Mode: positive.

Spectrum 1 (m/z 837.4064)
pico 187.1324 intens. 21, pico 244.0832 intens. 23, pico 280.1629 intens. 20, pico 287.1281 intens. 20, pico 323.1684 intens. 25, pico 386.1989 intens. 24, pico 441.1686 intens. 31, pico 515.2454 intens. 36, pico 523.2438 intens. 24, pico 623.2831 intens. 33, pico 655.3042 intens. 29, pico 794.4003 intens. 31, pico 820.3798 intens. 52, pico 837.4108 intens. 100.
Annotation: Mass differences fit NH3 to 820.3798, HNCO to 794.4003. Formula: undetermined. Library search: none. tR 3.4 min.

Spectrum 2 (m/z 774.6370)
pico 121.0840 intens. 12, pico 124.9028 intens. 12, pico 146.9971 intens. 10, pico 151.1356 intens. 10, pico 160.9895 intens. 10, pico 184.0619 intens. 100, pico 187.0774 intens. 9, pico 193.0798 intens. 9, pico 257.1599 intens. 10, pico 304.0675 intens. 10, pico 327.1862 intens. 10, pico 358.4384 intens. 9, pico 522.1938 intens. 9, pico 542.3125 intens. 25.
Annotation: Tentative composition C44H89NO7P+. A better scan would help confirm this. tR 6.5 min.

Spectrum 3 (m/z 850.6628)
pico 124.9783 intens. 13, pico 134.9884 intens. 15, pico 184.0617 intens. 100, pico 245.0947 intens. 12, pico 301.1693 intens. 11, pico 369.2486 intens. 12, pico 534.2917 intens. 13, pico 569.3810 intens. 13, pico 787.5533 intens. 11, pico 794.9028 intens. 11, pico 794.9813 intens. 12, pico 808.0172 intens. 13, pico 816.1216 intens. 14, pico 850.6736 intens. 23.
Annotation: A weak lead: PC O-42:5, C50H92NO7P, [M+H]+. A better scan would help confirm this. Confidence 0.65. tR 7.4 min.
Peaks: m/z 850.6736 precursor; m/z 569.3810 C31H56NO6P+•; m/z 301.1693 C18H23NO3+•; m/z 184.0617 C8H10NO4+

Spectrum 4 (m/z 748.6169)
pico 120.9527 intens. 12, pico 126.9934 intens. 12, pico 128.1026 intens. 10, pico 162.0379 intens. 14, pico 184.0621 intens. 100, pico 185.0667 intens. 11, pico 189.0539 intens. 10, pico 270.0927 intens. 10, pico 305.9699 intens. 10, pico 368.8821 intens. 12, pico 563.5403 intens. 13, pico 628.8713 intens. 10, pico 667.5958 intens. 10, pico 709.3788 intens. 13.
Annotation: Tentative composition C42H87NO7P+. A better scan would help confirm this. tR 7.9 min.

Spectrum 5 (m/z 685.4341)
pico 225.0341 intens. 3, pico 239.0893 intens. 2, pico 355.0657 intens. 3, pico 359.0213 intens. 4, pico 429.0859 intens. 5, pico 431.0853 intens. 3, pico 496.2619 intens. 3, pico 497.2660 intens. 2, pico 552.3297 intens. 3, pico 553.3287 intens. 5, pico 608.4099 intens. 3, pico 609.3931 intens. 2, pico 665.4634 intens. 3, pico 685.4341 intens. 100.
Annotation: Composition C42H63NaO4P+; not identified further. This ion alone may not settle the call. tR 11.7 min.

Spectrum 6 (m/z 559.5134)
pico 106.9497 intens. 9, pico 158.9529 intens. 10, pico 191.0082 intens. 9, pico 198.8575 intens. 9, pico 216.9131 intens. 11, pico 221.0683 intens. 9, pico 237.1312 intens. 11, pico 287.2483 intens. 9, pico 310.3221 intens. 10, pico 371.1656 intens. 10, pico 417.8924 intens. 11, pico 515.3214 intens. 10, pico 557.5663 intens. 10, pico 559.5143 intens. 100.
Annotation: Tentative composition C34H68N2NaO2+. This ion alone may not settle the call. tR 12.8 min.

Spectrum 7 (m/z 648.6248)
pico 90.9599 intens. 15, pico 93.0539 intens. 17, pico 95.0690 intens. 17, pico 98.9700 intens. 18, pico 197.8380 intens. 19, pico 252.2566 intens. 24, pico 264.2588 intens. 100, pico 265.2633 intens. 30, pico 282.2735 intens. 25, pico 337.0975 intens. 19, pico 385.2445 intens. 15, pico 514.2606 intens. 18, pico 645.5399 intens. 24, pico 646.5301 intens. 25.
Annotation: Small ions: 93.0539 C3H9O3+. Formula: undetermined. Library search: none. tR 12.9 min.

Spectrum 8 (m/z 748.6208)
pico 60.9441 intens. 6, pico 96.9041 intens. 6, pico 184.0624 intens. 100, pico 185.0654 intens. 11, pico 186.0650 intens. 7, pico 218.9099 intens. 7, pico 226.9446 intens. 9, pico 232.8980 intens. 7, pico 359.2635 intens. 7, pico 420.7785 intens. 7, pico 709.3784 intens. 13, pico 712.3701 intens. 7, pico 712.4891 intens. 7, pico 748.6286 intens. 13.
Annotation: Tentative composition C42H87NO7P+. A better scan would help confirm this. Much of the strong signal is not assigned to this ion. tR 13.3 min.

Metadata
Organism or sample type: Homo sapiens
Instrument: maXis
Preparation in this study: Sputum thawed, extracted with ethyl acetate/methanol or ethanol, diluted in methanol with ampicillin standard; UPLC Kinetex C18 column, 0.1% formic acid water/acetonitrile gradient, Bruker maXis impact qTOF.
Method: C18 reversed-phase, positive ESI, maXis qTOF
Material: sputum
Title: Cross Sectional CF Sputum Samples
MassIVE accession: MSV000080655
